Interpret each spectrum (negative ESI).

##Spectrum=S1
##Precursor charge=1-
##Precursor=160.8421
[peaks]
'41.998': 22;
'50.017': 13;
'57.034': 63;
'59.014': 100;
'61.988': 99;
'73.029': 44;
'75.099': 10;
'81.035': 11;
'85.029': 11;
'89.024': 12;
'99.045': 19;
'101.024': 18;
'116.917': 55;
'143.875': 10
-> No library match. No formula scored well. Retention 732 s. Collision energy 35.

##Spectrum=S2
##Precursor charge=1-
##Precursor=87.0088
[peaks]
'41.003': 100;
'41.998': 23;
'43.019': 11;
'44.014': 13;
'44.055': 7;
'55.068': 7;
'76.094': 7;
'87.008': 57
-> The ion is C3H3O3-. A better scan would help confirm this. Retention 666 s. Collision energy 35.
Peak assignments: m/z 41.003 C2HO- (CH2O2 lost); m/z 43.019 C2H3O- (CO2 lost); m/z 87.008 C3H3O3- (precursor)

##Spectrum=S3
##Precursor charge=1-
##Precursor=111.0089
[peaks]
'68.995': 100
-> The ion is C5H3O3-. A better scan would help confirm this. Much of the strong signal is not assigned to this ion. Retention 746 s. Collision energy 35.

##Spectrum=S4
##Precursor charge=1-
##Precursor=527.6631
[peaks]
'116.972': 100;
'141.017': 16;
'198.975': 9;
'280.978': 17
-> Reads as inorganic or metal-containing ion. Retention 630 s. Collision energy 35.

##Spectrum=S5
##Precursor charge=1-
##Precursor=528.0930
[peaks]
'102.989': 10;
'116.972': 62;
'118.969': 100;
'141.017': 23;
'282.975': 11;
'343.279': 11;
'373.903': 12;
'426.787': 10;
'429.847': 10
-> Reads as inorganic or metal-containing ion. Retention 632 s. Collision energy 35.

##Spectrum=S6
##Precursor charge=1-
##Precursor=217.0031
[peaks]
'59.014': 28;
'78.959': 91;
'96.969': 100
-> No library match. Formula candidates: C4H11O6P2- 0.44. By mass alone: 59.014 C2H3O2-. The spectrum may be mixed. Retention 756 s. Collision energy 35.

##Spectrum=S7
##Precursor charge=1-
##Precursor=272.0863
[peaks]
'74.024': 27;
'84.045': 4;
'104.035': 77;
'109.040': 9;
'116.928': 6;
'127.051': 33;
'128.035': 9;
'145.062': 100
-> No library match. No formula scored well. By mass alone: 145.062 C5H9N2O3-, 128.035 C5H6NO3-, 127.051 C5H7N2O2-, 109.040 C5H5N2O-, 104.035 C3H6NO3-, 74.024 C2H4NO2-. Retention 714 s. Collision energy 35.

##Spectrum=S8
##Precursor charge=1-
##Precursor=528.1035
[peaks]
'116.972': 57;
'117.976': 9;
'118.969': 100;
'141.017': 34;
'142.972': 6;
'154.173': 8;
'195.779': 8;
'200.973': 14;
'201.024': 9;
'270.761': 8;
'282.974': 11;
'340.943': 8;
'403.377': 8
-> Reads as inorganic or metal-containing ion. Retention 630 s. Collision energy 35.

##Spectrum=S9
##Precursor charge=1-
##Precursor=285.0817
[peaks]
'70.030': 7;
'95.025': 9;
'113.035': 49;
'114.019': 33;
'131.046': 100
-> Tentative composition C10H13N4O6-. Retention 721 s. Collision energy 35.
Peak assignments: m/z 70.030 C3H4NO-; m/z 95.025 C4H3N2O-; m/z 113.035 C4H5N2O2-; m/z 114.019 C4H4NO3-; m/z 131.046 C4H7N2O3-

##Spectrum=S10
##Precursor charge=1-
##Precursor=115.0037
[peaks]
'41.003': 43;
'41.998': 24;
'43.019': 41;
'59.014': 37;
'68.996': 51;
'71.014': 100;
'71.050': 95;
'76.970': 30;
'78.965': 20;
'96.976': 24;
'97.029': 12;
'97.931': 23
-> The ion is C4H3O4-. Retention 729 s. Collision energy 35.

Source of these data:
Source: Homo sapiens
Mass spectrometer: Thermo Orbitrap Fusion Lumos Tribrid
Preparation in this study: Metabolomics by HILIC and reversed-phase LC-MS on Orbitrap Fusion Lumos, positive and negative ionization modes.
Treatment: rapamycin (mTOR inhibitor)
Material: CAR-T cells
Method: HILIC negative mode
Health: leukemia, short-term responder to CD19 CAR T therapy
Sample: outcome: Short term responders
Data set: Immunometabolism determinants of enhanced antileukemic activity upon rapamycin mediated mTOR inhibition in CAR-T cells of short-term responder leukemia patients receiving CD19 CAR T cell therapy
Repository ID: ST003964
